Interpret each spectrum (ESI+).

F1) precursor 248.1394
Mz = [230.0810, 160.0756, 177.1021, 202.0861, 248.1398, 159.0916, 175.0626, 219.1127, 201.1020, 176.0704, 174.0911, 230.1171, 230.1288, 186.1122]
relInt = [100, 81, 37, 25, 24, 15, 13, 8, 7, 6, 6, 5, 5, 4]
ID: Fragment formulas: 219.1127 C12H15N2O2+, 202.0861 C12H12NO2+, 201.1020 C12H13N2O+, 177.1021 C10H13N2O+, 160.0756 C10H10NO+, 159.0916 C10H11N2+. Composition C13H18N3O2+; not identified further. Eluted at 2.4 min.

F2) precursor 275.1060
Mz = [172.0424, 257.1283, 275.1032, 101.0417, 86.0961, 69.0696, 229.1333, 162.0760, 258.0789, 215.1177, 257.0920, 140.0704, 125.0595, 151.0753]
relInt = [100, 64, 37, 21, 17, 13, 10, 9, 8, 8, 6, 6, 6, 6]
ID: Fragments with one fitting formula: 162.0760 C6H12NO4+, 151.0753 C9H11O2+, 140.0704 C7H10NO2+, 125.0595 C7H9O2+, 86.0961 C5H12N+, 69.0696 C5H9+. Eluted at 2.5 min.

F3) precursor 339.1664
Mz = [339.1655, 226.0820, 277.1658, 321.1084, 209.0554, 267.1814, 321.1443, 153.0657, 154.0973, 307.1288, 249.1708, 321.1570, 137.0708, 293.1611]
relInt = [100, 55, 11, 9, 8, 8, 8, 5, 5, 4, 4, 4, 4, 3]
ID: Ion formula probably C15H23N4O5+. A better scan would help confirm this. Eluted at 2.5 min.

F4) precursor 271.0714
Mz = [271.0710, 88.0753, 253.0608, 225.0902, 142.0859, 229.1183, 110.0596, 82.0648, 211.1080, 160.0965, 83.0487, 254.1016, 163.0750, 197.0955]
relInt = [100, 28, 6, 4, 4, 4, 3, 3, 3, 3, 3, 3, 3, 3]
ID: Mass differences fit H2O to 253.0608. Ion formula probably C14H11N2O4+. Eluted at 2.5 min.

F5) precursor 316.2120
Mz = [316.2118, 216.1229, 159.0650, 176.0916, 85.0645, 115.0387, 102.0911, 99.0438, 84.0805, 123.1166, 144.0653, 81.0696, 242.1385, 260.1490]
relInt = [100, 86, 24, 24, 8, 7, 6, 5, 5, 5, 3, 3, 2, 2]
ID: Fragments: 216.1229 C10H18NO4+, 159.0650 C7H11O4+. [M+H]+ of C16H29NO5; best candidate, uncertain: COC(=O)CCC(=O)OCCN1C(C)(C)CC(O)CC1(C)C. Eluted at 2.5 min.
Structure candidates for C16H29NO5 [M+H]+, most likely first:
COC(=O)CCC(=O)OCCN1C(C)(C)CC(O)CC1(C)C (65%)
C=C(CC(=O)OC)OOCCN1C(C)(C)CC(O)CC1(C)C (6%)
COC(=O)CCC(=O)OCCN1C(C)(C)CCC(O)C1(C)C (3%)
other (26%)

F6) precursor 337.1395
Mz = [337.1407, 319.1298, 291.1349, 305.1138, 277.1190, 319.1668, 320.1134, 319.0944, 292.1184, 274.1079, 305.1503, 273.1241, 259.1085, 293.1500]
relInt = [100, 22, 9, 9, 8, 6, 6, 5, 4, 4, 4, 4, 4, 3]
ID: Mass differences fit CO2 to 293.1500, CH3NO to 292.1184. Ion formula probably C16H21N2O6+. Eluted at 2.6 min.

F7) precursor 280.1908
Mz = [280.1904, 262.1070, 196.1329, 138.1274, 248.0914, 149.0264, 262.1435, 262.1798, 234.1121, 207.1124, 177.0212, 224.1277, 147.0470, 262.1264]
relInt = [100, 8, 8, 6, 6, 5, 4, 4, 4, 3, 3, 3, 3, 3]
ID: Mass differences fit H2O to 262.1798, C4H8 to 224.1277. Fragment formulas: 262.1798 C16H24NO2+, 224.1277 C12H18NO3+, 196.1329 C11H18NO2+, 138.1274 C9H16N+. Ion formula probably C16H26NO3+. Eluted at 2.6 min.

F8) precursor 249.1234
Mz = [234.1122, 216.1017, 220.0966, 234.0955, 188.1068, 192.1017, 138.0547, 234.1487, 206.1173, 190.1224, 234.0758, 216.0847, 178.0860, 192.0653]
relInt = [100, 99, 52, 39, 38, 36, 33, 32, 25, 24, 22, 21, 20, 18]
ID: Mass differences fit HNCO to 206.1173. Composition C13H17N2O3+; not identified further. A better scan would help confirm this. Eluted at 2.6 min.

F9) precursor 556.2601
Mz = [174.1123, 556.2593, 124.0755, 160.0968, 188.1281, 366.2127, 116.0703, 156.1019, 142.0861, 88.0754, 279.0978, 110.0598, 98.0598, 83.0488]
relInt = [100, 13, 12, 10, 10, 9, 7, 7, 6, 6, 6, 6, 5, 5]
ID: Assigned ions: 174.1123 C8H16NO3+, 124.0755 C7H10NO+. Likely formula C23H41NO14 ([M+H]+, ion C23H42NO14+). Eluted at 2.6 min.

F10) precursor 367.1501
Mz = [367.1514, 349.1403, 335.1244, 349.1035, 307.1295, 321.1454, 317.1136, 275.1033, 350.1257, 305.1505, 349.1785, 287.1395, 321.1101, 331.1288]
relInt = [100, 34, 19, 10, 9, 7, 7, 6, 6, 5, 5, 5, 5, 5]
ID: Mass differences fit 2 H2O to 331.1288. Eluted at 2.6 min.

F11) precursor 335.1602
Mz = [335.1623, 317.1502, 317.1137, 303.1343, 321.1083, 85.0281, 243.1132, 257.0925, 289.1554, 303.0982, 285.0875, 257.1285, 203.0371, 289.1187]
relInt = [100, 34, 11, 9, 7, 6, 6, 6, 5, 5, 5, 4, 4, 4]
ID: Mass differences fit CH4O to 303.1343, C2H6O to 289.1187. Fragments with one fitting formula: 85.0281 C4H5O2+. Eluted at 2.6 min.

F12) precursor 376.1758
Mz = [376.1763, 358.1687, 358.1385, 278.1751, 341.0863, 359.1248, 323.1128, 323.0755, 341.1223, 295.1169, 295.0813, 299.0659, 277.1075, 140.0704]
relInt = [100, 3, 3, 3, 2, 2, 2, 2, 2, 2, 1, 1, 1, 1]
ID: Ion formula probably C20H26NO6+. This spectrum alone may not be enough to confirm it. Eluted at 2.7 min.

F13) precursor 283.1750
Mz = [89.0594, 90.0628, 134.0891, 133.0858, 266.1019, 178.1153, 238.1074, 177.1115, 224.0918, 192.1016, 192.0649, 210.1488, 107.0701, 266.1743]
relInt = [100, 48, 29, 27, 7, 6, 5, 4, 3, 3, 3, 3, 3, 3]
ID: Main product ions: 133.0858 C6H13O3+, 89.0594 C4H9O2+. [M+H]+ of C12H26O7; best candidate, uncertain: Hexaethylene glycol, OCCOCCOCCOCCOCCOCCO. Eluted at 2.7 min.
Structure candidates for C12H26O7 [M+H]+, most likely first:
Hexaethylene glycol, OCCOCCOCCOCCOCCOCCO (56%)
other (44%)

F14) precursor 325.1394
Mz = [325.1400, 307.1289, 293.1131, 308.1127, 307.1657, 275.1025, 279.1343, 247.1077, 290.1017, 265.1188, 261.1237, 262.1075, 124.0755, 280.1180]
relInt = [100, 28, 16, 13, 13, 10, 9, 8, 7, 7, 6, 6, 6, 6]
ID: Mass differences fit NH3 to 308.1127, H2O to 307.1289, CH4O to 293.1131, CH2O2 to 279.1343. Assigned ions: 308.1127 C15H18NO6+, 307.1289 C15H19N2O5+, 293.1131 C14H17N2O5+, 275.1025 C14H15N2O4+. Likely formula C15H20N2O6 ([M+H]+, ion C15H21N2O6+). Eluted at 2.7 min.

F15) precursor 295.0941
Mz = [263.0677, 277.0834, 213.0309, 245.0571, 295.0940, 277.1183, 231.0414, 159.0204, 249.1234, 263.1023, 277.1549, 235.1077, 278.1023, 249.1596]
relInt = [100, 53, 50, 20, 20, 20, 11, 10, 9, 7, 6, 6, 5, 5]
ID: Mass differences fit H2O to 277.0834, CH4O to 263.0677. Candidate ion formulas, none certain: C11H20O7P+ (score 0.82, explains 55%); C16H16NaO4+ (score 0.16, explains 54%). Top candidate: [M+H]+ of C11H19O7P. If C11H20O7P+: fragments: 277.0834 C11H18O6P+, 263.0677 C10H16O6P+, 245.0571 C10H14O5P+, 213.0309 C9H10O4P+. Eluted at 2.7 min.

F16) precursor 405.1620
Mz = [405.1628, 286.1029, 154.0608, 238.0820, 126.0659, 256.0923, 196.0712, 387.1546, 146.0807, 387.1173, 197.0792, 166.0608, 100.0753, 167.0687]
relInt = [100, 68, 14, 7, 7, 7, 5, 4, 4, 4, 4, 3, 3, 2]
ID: Fragments with one fitting formula: 154.0608 C6H8N3O2+, 146.0807 C6H12NO3+, 126.0659 C5H8N3O+. Candidate ion formulas, none certain: C15H25N4O9+ (score 0.45, explains 85%). Eluted at 2.7 min.

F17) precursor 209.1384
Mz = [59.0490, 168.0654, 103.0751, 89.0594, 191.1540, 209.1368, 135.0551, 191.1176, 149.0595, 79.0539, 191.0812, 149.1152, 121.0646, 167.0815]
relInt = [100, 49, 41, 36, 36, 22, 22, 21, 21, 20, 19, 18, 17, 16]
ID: Assigned ions: 103.0751 C5H11O2+, 59.0490 C3H7O+. Likely formula C9H20O5 ([M+H]+, ion C9H21O5+). Eluted at 2.7 min.

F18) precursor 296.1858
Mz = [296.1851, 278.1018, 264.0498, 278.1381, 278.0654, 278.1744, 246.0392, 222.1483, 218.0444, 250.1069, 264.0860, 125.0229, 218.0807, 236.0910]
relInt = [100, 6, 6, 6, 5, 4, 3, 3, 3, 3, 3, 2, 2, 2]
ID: Mass differences fit H2O to 278.1744. Ion formula probably C16H26NO4+. A better scan would help confirm this. Eluted at 2.7 min.

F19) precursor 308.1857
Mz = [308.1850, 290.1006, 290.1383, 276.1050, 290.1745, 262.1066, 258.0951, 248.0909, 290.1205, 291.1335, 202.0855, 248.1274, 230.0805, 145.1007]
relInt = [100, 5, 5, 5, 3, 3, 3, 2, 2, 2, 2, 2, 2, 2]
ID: Mass differences fit H2O to 290.1745. Ion formula probably C17H26NO4+. A better scan would help confirm this. Eluted at 2.7 min.

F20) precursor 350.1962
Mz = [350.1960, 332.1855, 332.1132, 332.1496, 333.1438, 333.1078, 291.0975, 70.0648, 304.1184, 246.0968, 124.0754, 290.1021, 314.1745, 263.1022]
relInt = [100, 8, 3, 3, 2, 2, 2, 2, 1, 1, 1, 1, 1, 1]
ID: Mass differences fit H2O to 332.1855, 2 H2O to 314.1745. Main product ions: 332.1855 C19H26NO4+, 70.0648 C4H8N+. Ion formula probably C19H28NO5+. Eluted at 2.8 min.

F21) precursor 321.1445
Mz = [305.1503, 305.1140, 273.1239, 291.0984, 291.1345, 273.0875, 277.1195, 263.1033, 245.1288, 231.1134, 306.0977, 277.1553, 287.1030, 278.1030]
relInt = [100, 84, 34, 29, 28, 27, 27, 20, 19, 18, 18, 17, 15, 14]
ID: Composition C16H21N2O5+; not identified further. A better scan would help confirm this. Eluted at 2.8 min.

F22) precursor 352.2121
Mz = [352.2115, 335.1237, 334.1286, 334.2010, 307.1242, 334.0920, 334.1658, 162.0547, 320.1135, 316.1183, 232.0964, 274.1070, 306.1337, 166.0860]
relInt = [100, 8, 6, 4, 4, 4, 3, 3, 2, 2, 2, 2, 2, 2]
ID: Mass differences fit H2O to 334.2010. Ion formula probably C19H30NO5+. This ion alone may not settle the call. Eluted at 2.8 min.

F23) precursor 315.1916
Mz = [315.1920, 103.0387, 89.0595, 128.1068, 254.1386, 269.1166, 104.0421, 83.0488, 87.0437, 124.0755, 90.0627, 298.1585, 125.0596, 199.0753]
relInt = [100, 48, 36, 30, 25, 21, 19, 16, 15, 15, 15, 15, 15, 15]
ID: Fragments with one fitting formula: 128.1068 C7H14NO+, 125.0596 C7H9O2+, 124.0755 C7H10NO+, 103.0387 C4H7O3+, 89.0595 C4H9O2+, 87.0437 C4H7O2+, 83.0488 C5H7O+. Candidate ion formulas, none certain: C15H27N2O5+ (score 0.14, explains 59%). Eluted at 2.8 min.

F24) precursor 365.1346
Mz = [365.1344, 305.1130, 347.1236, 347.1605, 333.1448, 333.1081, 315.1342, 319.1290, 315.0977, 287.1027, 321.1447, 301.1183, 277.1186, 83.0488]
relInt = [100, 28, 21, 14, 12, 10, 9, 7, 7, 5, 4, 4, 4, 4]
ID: Mass differences fit H2O to 347.1236, CH4O to 333.1081, CH2O2 to 319.1290, C2H4O2 to 305.1130. Peaks explained: 347.1236 C17H19N2O6+, 305.1130 C15H17N2O5+. Ion formula probably C17H21N2O7+. Eluted at 2.8 min.

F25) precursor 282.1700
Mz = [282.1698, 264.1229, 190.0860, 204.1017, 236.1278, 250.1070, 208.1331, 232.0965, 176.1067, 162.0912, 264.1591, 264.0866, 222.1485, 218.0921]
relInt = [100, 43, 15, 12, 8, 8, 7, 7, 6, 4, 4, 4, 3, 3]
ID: Mass differences fit C2H6O to 236.1278. Peaks explained: 264.1591 C15H22NO3+, 236.1278 C13H18NO3+, 208.1331 C12H18NO2+, 204.1017 C12H14NO2+, 176.1067 C11H14NO+, 162.0912 C10H12NO+. Likely formula C15H23NO4 ([M+H]+, ion C15H24NO4+). Eluted at 2.8 min.

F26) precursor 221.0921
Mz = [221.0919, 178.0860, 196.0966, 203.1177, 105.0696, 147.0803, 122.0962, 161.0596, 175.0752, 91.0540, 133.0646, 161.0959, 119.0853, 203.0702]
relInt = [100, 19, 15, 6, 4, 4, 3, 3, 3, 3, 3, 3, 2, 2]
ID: Mass differences fit HNCO to 178.0860. Assigned ions: 178.0860 C10H12NO2+, 147.0803 C10H11O+, 105.0696 C8H9+. Ion formula probably C11H13N2O3+. Eluted at 2.8 min.

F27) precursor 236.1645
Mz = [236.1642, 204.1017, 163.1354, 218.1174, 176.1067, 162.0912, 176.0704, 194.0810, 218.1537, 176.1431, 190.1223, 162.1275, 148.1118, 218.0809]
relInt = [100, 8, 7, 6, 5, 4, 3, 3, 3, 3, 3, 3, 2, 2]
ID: Mass differences fit H2O to 218.1537, C2H6O to 190.1223, C2H4O2 to 176.1431. Assigned ions: 218.1537 C14H20NO+, 176.1431 C12H18N+, 176.1067 C11H14NO+, 162.0912 C10H12NO+. Likely formula C14H21NO2 ([M+H]+, ion C14H22NO2+). Eluted at 2.8 min.

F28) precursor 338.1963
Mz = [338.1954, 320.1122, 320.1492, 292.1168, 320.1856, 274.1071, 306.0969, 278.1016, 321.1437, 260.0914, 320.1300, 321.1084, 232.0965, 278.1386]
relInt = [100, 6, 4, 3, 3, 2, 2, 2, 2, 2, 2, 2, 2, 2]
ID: Mass differences fit H2O to 320.1856. Ion formula probably C18H28NO5+. This ion alone may not settle the call. Eluted at 2.8 min.

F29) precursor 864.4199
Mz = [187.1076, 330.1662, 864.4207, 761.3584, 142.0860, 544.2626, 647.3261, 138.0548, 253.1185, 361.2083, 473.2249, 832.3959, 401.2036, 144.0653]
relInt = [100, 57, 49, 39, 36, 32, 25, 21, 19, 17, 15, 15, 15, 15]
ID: Assigned ions: 647.3261 C31H51O14+, 187.1076 C8H15N2O3+, 142.0860 C7H12NO2+, 138.0548 C7H8NO2+. Likely formula C36H61N7O17 ([M+H]+, ion C36H62N7O17+). Class: Carboxylic acids and derivatives. Eluted at 2.9 min.

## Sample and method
Instrument: Orbitrap Fusion Lumos
Run details: material: algal extract mixed with marine dissolved organic matter; method: positive mode, MS2, Orbitrap Fusion Lumos
Project: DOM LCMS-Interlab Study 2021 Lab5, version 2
